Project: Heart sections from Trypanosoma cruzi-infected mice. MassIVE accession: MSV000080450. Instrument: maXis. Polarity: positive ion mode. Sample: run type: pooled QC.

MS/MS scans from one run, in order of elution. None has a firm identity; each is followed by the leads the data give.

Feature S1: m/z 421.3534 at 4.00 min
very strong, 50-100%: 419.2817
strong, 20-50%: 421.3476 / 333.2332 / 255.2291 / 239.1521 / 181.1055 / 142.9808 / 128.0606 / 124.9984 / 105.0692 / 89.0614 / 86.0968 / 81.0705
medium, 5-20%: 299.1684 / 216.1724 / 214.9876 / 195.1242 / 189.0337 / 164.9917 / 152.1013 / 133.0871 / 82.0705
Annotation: Unassigned.

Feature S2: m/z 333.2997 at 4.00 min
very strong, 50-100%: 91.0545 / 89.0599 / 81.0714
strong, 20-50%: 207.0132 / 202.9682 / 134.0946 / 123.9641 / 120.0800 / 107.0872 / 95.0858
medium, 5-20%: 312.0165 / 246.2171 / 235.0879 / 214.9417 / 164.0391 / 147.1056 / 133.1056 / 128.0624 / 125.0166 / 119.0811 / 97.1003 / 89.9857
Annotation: Candidate ion formulas, none certain: C19H41O4+ (41% of fragment height).

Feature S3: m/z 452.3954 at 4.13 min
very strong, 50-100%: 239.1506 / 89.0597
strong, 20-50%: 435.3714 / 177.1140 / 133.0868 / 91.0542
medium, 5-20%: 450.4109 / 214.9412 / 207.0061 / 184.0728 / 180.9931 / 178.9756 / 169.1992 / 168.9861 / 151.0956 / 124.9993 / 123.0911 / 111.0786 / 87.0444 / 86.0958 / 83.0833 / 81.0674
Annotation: Ion formula probably C24H54NO6+. (p = 0.58).
Ranked candidates for C24H50O6 [M+NH4]+: CCCCCCCCCCCCCCOCCOCCOCCOCCOCCO 0.38; other 0.62
Peak formulas, by exact mass: 87.0444 C4H7O2+; 91.0542 C7H7+; 151.0956 C6H15O4+; 435.3714 C24H51O6+ (NH3 lost)

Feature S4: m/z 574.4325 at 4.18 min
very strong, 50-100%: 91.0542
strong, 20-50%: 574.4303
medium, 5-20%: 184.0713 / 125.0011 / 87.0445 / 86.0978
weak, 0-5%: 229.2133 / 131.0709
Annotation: No confident match or formula.

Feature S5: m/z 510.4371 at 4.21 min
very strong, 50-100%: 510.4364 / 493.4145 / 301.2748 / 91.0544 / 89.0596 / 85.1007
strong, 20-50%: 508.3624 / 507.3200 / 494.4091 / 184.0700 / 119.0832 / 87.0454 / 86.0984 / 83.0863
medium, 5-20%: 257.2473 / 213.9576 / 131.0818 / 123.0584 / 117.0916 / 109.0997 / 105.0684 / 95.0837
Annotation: No annotation.

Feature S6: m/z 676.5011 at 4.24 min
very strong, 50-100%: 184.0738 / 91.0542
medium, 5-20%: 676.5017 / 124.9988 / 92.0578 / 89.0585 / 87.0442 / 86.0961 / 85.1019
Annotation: Not annotated.

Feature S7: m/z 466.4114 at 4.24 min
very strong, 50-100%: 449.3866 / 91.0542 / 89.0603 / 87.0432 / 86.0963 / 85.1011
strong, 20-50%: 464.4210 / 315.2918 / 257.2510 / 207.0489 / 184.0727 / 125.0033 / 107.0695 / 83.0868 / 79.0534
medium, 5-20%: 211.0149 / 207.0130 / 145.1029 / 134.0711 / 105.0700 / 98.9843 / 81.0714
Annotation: Mass differences fit NH3 to 449.3866.

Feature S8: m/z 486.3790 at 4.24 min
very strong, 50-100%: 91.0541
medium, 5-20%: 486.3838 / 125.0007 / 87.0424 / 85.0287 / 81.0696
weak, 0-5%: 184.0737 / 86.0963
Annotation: Unknown.

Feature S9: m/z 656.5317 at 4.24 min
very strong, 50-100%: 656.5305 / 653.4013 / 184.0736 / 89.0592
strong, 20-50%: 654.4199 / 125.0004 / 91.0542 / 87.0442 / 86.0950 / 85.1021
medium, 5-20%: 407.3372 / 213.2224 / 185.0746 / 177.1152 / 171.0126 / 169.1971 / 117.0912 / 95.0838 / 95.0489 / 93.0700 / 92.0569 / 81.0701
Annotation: Not annotated.

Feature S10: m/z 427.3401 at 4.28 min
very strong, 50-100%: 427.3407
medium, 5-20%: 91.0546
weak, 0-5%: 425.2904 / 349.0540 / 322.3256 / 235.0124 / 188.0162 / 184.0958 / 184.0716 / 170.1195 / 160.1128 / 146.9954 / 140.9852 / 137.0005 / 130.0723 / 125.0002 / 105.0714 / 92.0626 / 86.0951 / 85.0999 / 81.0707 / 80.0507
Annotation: Not annotated.

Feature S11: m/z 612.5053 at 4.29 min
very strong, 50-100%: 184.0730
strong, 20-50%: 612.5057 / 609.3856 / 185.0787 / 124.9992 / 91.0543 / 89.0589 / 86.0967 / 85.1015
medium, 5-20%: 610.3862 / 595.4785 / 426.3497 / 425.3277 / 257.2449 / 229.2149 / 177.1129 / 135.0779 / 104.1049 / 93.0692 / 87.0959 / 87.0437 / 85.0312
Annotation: Mass differences fit NH3 to 595.4785.

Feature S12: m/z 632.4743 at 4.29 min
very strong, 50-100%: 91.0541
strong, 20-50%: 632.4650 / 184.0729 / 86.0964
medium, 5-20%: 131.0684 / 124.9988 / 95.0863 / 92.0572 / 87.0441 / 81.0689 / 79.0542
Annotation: Unassigned.

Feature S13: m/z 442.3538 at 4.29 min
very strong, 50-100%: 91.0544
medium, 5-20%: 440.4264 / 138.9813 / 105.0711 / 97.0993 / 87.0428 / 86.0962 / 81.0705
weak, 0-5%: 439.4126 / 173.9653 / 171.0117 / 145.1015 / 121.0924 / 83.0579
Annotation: Candidate ion formulas, none certain: C25H48NO5+ (51% of fragment height). Under C25H48NO5+: peaks explained: 145.1015 C11H13+, 105.0711 C8H9+, 91.0544 C7H7+, 87.0428 C4H7O2+, 86.0962 C5H12N+, 81.0705 C6H9+.

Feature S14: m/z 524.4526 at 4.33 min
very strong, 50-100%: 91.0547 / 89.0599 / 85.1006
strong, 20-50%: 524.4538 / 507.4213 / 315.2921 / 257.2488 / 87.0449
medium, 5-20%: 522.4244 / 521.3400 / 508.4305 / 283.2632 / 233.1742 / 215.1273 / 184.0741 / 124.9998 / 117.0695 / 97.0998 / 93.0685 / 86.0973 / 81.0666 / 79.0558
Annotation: Ion formula probably C28H62NO7+. (p = 0.58).
Ranked candidates for C28H58O7 [M+NH4]+: CCCCCCCCCCCCCCCCOCCOCCOCCOCCOCCOCCO 0.38; other 0.62
Peak formulas, by exact mass: 85.1006 C6H13+; 87.0449 C4H7O2+; 91.0547 C7H7+; 93.0685 C7H9+; 97.0998 C7H13+; 117.0695 C9H9+; 215.1273 C11H19O4+; 233.1742 C12H25O4+; 257.2488 C16H33O2+; 283.2632 C18H35O2+; 507.4213 C28H59O7+ (NH3 lost); 524.4538 C28H62NO7+ (precursor)

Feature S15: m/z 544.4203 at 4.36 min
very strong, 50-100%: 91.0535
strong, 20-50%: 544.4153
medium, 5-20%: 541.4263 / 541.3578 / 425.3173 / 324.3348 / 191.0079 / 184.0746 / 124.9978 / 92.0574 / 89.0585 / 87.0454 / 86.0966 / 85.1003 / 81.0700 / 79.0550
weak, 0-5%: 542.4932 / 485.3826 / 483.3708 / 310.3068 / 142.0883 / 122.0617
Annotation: Unknown.

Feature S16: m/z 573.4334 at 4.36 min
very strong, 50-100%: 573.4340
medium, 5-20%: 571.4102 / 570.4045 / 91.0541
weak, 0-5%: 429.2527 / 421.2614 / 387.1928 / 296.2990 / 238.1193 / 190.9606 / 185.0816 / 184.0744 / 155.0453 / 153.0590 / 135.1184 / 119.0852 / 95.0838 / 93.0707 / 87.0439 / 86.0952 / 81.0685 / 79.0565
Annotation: No confident match or formula.

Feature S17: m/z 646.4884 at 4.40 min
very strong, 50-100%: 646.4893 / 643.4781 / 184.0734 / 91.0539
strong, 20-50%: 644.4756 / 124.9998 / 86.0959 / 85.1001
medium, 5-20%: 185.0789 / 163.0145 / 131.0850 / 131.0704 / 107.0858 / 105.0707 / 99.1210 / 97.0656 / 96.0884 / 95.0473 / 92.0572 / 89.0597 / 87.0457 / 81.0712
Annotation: Unassigned.

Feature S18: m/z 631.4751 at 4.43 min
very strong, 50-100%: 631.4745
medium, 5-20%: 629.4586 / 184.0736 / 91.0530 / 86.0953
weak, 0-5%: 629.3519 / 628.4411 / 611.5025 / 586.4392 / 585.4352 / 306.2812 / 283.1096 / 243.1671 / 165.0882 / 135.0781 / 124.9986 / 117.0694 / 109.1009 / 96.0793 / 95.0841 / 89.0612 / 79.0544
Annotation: Not annotated.

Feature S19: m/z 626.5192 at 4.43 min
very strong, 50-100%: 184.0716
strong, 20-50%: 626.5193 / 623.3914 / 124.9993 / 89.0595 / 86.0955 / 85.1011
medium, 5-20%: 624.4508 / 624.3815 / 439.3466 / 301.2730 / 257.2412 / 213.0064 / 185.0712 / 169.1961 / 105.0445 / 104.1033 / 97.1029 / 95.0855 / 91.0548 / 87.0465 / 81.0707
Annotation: Unknown.

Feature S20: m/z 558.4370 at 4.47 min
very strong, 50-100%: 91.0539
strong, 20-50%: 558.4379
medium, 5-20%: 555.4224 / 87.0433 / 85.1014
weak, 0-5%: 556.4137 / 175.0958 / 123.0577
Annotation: Not annotated.

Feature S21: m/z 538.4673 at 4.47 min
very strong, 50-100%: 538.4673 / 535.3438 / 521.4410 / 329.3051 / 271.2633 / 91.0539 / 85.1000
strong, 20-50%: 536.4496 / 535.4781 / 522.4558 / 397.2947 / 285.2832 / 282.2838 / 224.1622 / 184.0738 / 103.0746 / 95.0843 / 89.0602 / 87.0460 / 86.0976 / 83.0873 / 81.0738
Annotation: Mass differences fit NH3 to 521.4410.

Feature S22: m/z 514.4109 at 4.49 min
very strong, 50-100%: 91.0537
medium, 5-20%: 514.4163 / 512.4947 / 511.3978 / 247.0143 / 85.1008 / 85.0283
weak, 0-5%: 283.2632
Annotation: Ion formula probably C29H56NO6+. (p = 0.59).
Peak formulas, by exact mass: 85.0283 C4H5O2+; 85.1008 C6H13+; 91.0537 C7H7+; 283.2632 C18H35O2+
